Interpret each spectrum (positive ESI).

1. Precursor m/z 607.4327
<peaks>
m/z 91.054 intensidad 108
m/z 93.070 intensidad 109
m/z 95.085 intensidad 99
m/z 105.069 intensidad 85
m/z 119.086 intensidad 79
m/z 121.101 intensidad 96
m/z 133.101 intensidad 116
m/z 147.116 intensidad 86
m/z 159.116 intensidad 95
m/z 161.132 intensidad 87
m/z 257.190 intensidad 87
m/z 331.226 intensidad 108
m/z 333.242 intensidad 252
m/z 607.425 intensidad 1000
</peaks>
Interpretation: Tentative formulas, best first: C32H64O8P+ 0.64; C34H59N2O7+ 0.27. Top candidate: [M+H]+ of C32H63O8P. Under C32H64O8P+: main product ions: 333.242 C21H33O3+, 331.226 C21H31O3+, 257.190 C18H25O+, 161.132 C12H17+, 159.116 C12H15+, 147.116 C11H15+, 133.101 C10H13+, 121.101 C9H13+, 119.086 C9H11+, 105.069 C8H9+, 95.085 C7H11+, 93.070 C7H9+, 91.054 C7H7+. Elutes at 1017 s.

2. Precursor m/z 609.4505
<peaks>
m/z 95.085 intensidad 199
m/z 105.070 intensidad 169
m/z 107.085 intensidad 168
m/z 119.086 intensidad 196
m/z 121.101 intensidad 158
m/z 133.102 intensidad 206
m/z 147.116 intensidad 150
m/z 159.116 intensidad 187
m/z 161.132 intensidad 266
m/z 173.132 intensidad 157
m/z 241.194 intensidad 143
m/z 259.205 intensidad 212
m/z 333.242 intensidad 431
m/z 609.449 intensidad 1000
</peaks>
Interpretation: Best ion formula, uncertain: C39H61O5+. Elutes at 1035 s.
Fragment ions: 95.085 = C7H11+; 105.070 = C8H9+; 107.085 = C8H11+; 119.086 = C9H11+; 121.101 = C9H13+; 133.102 = C10H13+; 147.116 = C11H15+; 159.116 = C12H15+; 161.132 = C12H17+; 173.132 = C13H17+; 241.194 = C18H25+; 259.205 = C18H27O+; 333.242 = C21H33O3+; 609.449 = precursor

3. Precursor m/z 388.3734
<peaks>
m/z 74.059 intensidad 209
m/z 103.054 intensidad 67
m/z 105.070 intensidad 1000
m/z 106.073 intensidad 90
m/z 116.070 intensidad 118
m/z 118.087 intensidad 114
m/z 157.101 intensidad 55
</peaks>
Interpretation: Low-mass fragments fit 157.101 C12H13+, 118.087 C5H12NO2+, 105.070 C8H9+, 103.054 C8H7+, 74.059 C3H8NO+. Elutes at 1064 s.

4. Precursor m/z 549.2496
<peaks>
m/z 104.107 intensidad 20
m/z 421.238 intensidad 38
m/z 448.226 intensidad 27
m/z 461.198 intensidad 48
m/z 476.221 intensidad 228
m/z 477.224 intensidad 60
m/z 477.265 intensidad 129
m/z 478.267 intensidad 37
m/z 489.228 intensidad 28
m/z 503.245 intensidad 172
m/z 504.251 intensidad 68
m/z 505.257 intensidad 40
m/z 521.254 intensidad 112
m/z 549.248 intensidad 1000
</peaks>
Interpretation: Best ion formula, uncertain: C33H33N4O4+. Elutes at 1015 s.
Ranked candidates for C33H32N4O4 [M+H]+: C=Cc1c(C)c2cc3nc4c5c6[nH]c(cc7nc(cc1[nH]2)C(C)=C7CC)c(C)c6C(=O)OC5(O)C(=O)CCC4C3C 9%; C=CC1=C(C)c2cc3[nH]c(c4c5[nH]c(cc6nc(cc1n2)C(C)=C6CC)c(C)c5C(=O)OC4=O)C(CCC=O)C3C (in silico) 5%; something else 86%
Fragment ions: 104.107 = C5H14NO+; 476.221 = C32H30NO3+ (loss of CH3N3O); 477.265 = C31H33N4O+ (loss of C2O3); 489.228 = C31H29N4O2+ (loss of C2H4O2); 503.245 = C32H31N4O2+ (loss of CH2O2); 521.254 = C32H33N4O3+ (loss of CO); 549.248 = precursor

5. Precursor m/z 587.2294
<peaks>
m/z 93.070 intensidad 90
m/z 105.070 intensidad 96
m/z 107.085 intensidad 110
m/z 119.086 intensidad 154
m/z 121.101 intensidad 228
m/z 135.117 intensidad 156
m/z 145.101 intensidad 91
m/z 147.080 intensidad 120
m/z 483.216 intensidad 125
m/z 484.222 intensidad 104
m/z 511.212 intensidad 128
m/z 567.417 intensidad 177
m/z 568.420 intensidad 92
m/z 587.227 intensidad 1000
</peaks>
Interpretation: Best ion formula, uncertain: C35H31N4O5+. A better scan would help confirm this. Elutes at 1025 s.
Ranked candidates for C35H30N4O5 [M+H]+: C=CC1=C(C)c2cc3[nH]c(c(C=CC(=O)O)c3C)c3c4nc(cc5[nH]c(cc1n2)c(C)c5C=C)C(C)=C4C(=O)C3C(=O)OC 27%; something else 73%
Fragment ions: 93.070 = C7H9+; 105.070 = C8H9+; 107.085 = C8H11+; 119.086 = C9H11+; 121.101 = C9H13+; 135.117 = C10H15+; 145.101 = C11H13+; 147.080 = C10H11O+; 511.212 = C33H27N4O2+ (loss of C2H4O3); 587.227 = precursor

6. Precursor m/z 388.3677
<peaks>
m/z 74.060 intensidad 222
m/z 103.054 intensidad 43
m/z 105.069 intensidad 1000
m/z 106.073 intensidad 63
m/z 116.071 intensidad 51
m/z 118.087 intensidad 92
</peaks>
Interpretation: Tentative formulas, best first: C25H46N3+ 0.24. Low-mass fragments fit 118.087 C5H12NO2+, 116.071 C5H10NO2+, 105.069 C8H9+, 74.060 C3H8NO+. Elutes at 1063 s.

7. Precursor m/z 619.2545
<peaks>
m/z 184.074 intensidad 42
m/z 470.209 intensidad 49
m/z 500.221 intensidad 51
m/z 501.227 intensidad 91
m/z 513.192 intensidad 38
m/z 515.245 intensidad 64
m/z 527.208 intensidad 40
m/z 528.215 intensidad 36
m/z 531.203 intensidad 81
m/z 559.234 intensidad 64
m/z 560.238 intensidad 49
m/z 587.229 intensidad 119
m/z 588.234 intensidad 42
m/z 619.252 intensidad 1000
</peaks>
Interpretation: Mass differences fit CH4O to 587.229, C2H4O2 to 559.234. Elutes at 1020 s.

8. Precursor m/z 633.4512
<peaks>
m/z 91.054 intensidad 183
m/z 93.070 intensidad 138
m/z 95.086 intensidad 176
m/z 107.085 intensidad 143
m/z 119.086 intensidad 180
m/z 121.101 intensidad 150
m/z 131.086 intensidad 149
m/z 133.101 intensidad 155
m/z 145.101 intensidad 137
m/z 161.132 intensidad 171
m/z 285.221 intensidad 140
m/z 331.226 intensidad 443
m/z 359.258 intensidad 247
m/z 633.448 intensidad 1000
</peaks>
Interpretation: Best ion formula, uncertain: C41H61O5+. Elutes at 1048 s.
Fragment ions: 91.054 = C7H7+; 93.070 = C7H9+; 95.086 = C7H11+; 107.085 = C8H11+; 119.086 = C9H11+; 121.101 = C9H13+; 131.086 = C10H11+; 133.101 = C10H13+; 145.101 = C11H13+; 161.132 = C12H17+; 285.221 = C20H29O+; 331.226 = C21H31O3+; 359.258 = C23H35O3+; 633.448 = precursor

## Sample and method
Organism: Orbicella faveolata
Instrument: impact II
Preparation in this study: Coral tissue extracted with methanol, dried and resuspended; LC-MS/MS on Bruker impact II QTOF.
Health: healthy (SCTLD absent)
Time: Winter
Material: coral tissue extract
Treatment: epoxy
Setting: ECA
Data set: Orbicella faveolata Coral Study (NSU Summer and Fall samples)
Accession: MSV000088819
